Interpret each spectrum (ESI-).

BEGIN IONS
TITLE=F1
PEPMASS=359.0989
59.0139 100 C2H3O2-
71.0138 38 C3H3O2-
85.0295 16 C4H5O2-
89.0244 23 C3H5O3-
101.0245 23 C4H5O3-
113.0244 14 C5H5O3-
121.0297 7 C7H5O2-
122.0372 10 C7H6O2-•
153.0555 10 C8H9O3-
182.0588 14 C9H10O4-•
197.0461 25 C9H9O5-
197.0821 33 C10H13O4-
239.0563 14 C11H11O6-
359.0986 41 precursor
END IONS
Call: [M-H]- of C15H20O10; a weak lead is COc1cc(C(=O)OCC2OC(O)C(O)C(O)C2O)cc(OC)c1O or something close to it. CE 27.5.
Chance of each structure for C15H20O10 [M-H]-: 0.62 COc1cc(C(=O)OCC2OC(O)C(O)C(O)C2O)cc(OC)c1O; 0.38 not listed

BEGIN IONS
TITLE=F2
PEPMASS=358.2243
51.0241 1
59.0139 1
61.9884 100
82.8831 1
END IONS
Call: Ion formula probably C18H32NO6-. CE 27.5.

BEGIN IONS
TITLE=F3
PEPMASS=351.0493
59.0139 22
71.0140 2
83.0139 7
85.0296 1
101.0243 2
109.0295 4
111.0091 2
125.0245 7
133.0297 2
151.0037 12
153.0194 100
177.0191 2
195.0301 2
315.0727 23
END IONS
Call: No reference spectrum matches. Ranked ion formulas (unconfirmed): C19H11O7- 0.17; C13H16ClO9- 0.13. Precursor loses HCl to 315.0727. Low-mass fragments fit 125.0245 C6H5O3-, 83.0139 C4H3O2-, 59.0139 C2H3O2-. CE 27.5.

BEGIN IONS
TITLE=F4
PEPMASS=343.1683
59.0138 79 C2H3O2-
91.9156 10
113.8862 9
121.0294 12 C7H5O2-
133.0295 76 C8H5O2-
283.0981 100
289.1809 57 C18H25O3- (H3ClO lost)
307.1913 49 C18H27O4- (HCl lost)
END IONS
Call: Ion formula probably C18H28ClO4-. CE 27.5.

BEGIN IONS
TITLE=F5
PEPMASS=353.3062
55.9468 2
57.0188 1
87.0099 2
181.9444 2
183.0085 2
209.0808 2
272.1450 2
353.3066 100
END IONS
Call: Ion formula probably C22H41O3-. CE 27.5.

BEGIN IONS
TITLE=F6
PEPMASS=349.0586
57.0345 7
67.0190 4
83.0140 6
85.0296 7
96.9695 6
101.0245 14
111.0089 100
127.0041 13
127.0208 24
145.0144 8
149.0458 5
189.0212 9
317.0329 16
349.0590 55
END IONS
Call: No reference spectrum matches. Ranked ion formulas (unconfirmed): C7H18N4O8PS- 0.26. Precursor loses CH4O to 317.0329. Low-mass fragments fit 127.0041 C5H3O4-, 111.0089 C5H3O3-, 101.0245 C4H5O3-, 85.0296 C4H5O2-, 83.0140 C4H3O2-, 57.0345 C3H5O-. CE 27.5.

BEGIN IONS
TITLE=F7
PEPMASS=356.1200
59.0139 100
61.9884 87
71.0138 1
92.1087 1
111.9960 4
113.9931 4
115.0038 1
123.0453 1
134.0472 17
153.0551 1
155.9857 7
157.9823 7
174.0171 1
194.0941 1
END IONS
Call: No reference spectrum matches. No confident formula. Low-mass fragments fit 134.0472 C5H4N5-, 59.0139 C2H3O2-. CE 27.5.

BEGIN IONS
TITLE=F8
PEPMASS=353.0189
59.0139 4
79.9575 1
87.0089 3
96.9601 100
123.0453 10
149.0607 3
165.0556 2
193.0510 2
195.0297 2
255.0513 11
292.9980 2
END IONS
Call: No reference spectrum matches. Ranked ion formulas (unconfirmed): C12H9N4O7S- 0.12; C11H13O11S- 0.08. Low-mass fragments fit 123.0453 C7H7O2-. CE 27.5.

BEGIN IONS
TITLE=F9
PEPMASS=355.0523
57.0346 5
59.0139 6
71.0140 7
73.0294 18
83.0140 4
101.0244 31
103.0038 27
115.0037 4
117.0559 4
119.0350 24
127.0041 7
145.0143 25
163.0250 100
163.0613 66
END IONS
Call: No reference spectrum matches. Ranked ion formulas (unconfirmed): C11H15O13- 0.64; C12H19O8S2- 0.29. Assuming C11H15O13-: peaks explained: 163.0613 C6H11O5-, 163.0250 C5H7O6-, 145.0143 C5H5O5-, 127.0041 C5H3O4-, 119.0350 C4H7O4-, 117.0559 C5H9O3-, 115.0037 C4H3O4-, 103.0038 C3H3O4-, 101.0244 C4H5O3-, 83.0140 C4H3O2-, 73.0294 C3H5O2-, 71.0140 C3H3O2-, 59.0139 C2H3O2-, 57.0346 C3H5O-. CE 27.5.

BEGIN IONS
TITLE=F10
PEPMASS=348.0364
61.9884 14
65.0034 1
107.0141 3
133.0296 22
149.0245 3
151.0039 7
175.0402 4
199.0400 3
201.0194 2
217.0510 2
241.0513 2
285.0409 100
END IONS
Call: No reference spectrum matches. Ranked ion formulas (unconfirmed): C15H10NO9- 0.79; C16H14NO4S2- 0.20. Assuming C15H10NO9-: fragment formulas: 175.0402 C10H7O3-, 133.0296 C8H5O2-. CE 27.5.

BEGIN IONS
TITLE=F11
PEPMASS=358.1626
59.0139 26 C2H3O2-
61.9883 16
74.0248 100 C2H4NO2-
92.0507 19 C6H6N-
98.0249 97 C4H4NO2-
108.0457 20 C6H6NO-
136.0404 38 C7H6NO2-
168.1030 18 C9H14NO2-
194.0829 21 C10H12NO3-
207.1145 18 C11H15N2O2-
269.1147 54 C12H17N2O5- (C3H7NO2 lost)
313.1416 19 C14H21N2O6- (CH3NO lost)
314.1358 19 C13H20N3O6- (C2H4O lost)
358.1627 39 precursor
END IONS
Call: Ion formula probably C15H24N3O7-. CE 27.5.

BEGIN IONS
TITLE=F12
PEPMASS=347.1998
59.0140 22 C2H3O2-
61.9884 8
92.1009 14
111.0814 7 C7H11O-
114.9471 5
115.0403 22 C5H7O3-
121.0301 6 C7H5O2-
128.0799 5
173.0821 20 C8H13O4-
222.8022 5
291.1953 7
293.2135 8 C18H29O3- (H3ClO lost)
309.2083 19
311.2234 100 C18H31O4- (HCl lost)
END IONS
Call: Ion formula probably C18H32ClO4-. CE 27.5.

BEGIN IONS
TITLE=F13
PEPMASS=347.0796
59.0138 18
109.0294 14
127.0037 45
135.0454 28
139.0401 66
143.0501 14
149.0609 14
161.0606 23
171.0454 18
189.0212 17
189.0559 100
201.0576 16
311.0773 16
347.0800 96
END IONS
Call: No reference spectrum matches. No confident formula. Low-mass fragments fit 139.0401 C7H7O3-, 127.0037 C5H3O4-, 109.0294 C6H5O2-, 59.0138 C2H3O2-. CE 27.5.

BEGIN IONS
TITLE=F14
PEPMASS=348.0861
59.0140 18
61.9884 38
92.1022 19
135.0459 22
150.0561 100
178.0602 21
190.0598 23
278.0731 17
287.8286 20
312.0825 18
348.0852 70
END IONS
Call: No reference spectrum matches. Ranked ion formulas (unconfirmed): C12H18N3O7S- 0.14. Low-mass fragments fit 59.0140 C2H3O2-. CE 27.5.

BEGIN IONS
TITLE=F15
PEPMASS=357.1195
59.0139 4 C2H3O2-
71.0139 2
116.0721 1
123.0453 1
136.0534 2
150.0688 100 C9H10O2-•
151.0768 6 C9H11O2-
180.0421 1
194.0587 85 C10H10O4-•
195.0661 4 C10H11O4-
196.0255 3
357.1203 41 precursor
END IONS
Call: C16H21O9-; most likely C16H22O9 as [M-H]-. No structure assigned. CE 27.5.
Chance of each structure for C16H22O9 [M-H]-: 0.15 CCCOC(=O)c1cc(OC2OC(CO)C(O)C(O)C2O)ccc1O; 0.06 CC(C)OC(=O)c1cc(O)ccc1OC1OC(CO)C(O)C(O)C1O; 0.79 not listed

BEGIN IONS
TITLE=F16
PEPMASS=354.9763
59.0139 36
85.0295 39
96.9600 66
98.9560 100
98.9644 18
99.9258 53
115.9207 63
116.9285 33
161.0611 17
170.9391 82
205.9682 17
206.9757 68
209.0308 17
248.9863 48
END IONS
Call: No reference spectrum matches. No confident formula. Low-mass fragments fit 85.0295 C4H5O2-, 59.0139 C2H3O2-. CE 27.5.

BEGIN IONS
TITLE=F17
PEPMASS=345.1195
59.0139 100 C2H3O2-
71.0139 7 C3H3O2-
73.0295 1
75.0089 1
85.0298 5 C4H5O2-
96.9601 16
101.0245 5 C4H5O3-
108.0219 12 C6H4O2-•
113.0249 3
123.0453 18 C7H7O2-
132.9823 3
161.0463 8 C6H9O5-
161.0824 2
END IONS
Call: [M+CH3COO]- of C13H18O7; a weak lead is Gastrodin, OCc1ccc(OC2OC(CO)C(O)C(O)C2O)cc1 or something close to it. CE 27.5.
Chance of each structure for C13H18O7 [M+CH3COO]-: 0.66 Gastrodin, OCc1ccc(OC2OC(CO)C(O)C(O)C2O)cc1; 0.03 Cc1cc(O)cc(OC2OC(CO)C(O)C(O)C2O)c1; 0.31 not listed

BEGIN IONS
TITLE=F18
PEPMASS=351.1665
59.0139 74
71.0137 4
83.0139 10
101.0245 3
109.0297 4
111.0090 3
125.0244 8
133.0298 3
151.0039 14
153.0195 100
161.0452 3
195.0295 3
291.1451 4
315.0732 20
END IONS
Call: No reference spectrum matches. No confident formula. Low-mass fragments fit 125.0244 C6H5O3-, 83.0139 C4H3O2-, 59.0139 C2H3O2-. CE 27.5.

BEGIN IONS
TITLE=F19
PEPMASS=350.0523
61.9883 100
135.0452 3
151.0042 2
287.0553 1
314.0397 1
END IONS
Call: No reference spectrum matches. Ranked ion formulas (unconfirmed): C15H12NO9- 0.80. CE 27.5.

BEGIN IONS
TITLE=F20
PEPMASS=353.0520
59.0139 25 C2H3O2-
67.0190 4 C4H3O-
72.9931 5 C2HO3-
83.0140 5 C4H3O2-
85.0296 22 C4H5O2-
101.0246 4 C4H5O3-
111.0089 100 C5H3O3-
129.0198 5 C5H5O4-
135.0453 8 C8H7O2-
154.9988 13
173.0093 19 C6H5O6-
179.0352 4 C9H7O4-
191.0200 13 C6H7O7-
191.0562 9
END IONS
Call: Tentatively 2-caffeoylisocitric acid, O=C(O)CC(C(=O)O)C(OC(=O)C=Cc1ccc(O)c(O)c1)C(=O)O (C15H14O10, [M-H]-). CE 27.5.
Chance of each structure for C15H14O10 [M-H]-: 0.64 2-caffeoylisocitric acid, O=C(O)CC(C(=O)O)C(OC(=O)C=Cc1ccc(O)c(O)c1)C(=O)O; 0.05 O=C(O)CC(CC(=O)O)(OC(=O)C=Cc1ccc(O)c(O)c1)C(=O)O; 0.31 not listed

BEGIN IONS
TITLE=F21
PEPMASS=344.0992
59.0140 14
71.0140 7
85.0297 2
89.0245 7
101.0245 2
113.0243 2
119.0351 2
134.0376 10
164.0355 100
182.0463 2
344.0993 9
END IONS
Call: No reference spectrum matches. Ranked ion formulas (unconfirmed): C14H18NO9- 0.80; C15H22NO4S2- 0.12. Top candidate: [M-H]- of C14H19NO9. Assuming C14H18NO9-: fragment formulas: 164.0355 C8H6NO3-, 89.0245 C3H5O3-, 71.0140 C3H3O2-, 59.0140 C2H3O2-. Precursor loses C6H12O6 to 164.0355. CE 27.5.

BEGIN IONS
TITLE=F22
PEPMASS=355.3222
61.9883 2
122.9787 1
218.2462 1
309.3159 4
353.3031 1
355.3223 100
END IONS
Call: The ion is C22H43O3-. CE 27.5.

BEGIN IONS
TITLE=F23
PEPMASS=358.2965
50.9199 2
59.0139 100 C2H3O2-
73.7582 2
127.1886 2
222.8873 3
267.5733 2
END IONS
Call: C20H40NO4-; most likely C20H41NO4 as [M-H]-. No structure assigned. CE 27.5.

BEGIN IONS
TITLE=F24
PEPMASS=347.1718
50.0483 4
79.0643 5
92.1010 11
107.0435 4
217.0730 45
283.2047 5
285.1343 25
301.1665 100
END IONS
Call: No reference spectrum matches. Ranked ion formulas (unconfirmed): C16H27O8- 0.83. Assuming C16H27O8-: main product ions: 301.1665 C15H25O6-, 285.1343 C14H21O6-, 217.0730 C9H13O6-. Precursor loses CH2O2 to 301.1665. CE 27.5.

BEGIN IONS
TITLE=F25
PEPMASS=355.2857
127.0107 2
193.8901 2
210.8267 2
268.9664 3
293.2854 88 C20H37O- (CH2O3 lost)
311.2941 3
337.2763 25 C21H37O3- (H2O lost)
355.2858 100 precursor
END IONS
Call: [M-H]- of C21H40O4; a weak lead is Japanic acid, O=C(O)CCCCCCCCCCCCCCCCCCCC(=O)O or something close to it. CE 27.5.
Chance of each structure for C21H40O4 [M-H]-: 0.39 Japanic acid, O=C(O)CCCCCCCCCCCCCCCCCCCC(=O)O; 0.61 not listed

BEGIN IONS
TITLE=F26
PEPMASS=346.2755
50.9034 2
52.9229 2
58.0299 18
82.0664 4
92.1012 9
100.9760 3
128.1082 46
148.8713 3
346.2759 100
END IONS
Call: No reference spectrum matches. Ranked ion formulas (unconfirmed): C22H36NO2- 0.63. Top candidate: [M-H]- of C22H37NO2. Assuming C22H36NO2-: main product ions: 128.1082 C7H14NO-, 82.0664 C5H8N-, 58.0299 C2H4NO-. CE 27.5.

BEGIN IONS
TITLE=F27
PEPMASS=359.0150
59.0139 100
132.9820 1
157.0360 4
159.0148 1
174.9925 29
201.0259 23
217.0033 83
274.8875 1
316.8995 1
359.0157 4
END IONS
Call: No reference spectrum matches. Ranked ion formulas (unconfirmed): C6H17O13P2- 0.65. Assuming C6H17O13P2-: fragment formulas: 217.0033 C4H11O6P2-, 201.0259 C4H9O9-, 174.9925 C2H9O5P2-, 59.0139 C2H3O2-. CE 27.5.

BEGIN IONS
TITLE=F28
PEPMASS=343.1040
59.0139 75 C2H3O2-
71.0139 8 C3H3O2-
93.0346 9 C6H5O-
108.0218 17 C6H4O2-•
109.0296 36 C6H5O2-
121.0296 92 C7H5O2-
122.0375 15 C7H6O2-•
123.0451 6 C7H7O2-
135.0450 6 C8H7O2-
137.0610 8 C8H9O2-
226.0638 28 C14H10O3-•
227.0714 18 C14H11O3-
253.0879 5
255.1029 100
END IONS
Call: C15H19O9-; most likely C15H20O9 as [M-H]-. No structure assigned. CE 27.5.

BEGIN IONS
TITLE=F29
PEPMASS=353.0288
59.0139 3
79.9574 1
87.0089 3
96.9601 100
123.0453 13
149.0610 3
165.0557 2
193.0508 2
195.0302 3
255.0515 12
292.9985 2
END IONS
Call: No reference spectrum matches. Ranked ion formulas (unconfirmed): C10H13N2O10S- 0.19. Precursor loses H3PO4 to 255.0515. Low-mass fragments fit 123.0453 C7H7O2-. CE 27.5.

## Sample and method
Species named by the depositors: Cercis glabra
Acquired on: Q Exactive
Data set: Reference metabolome of Cercis glabra, several tissues, redundant spectra removed
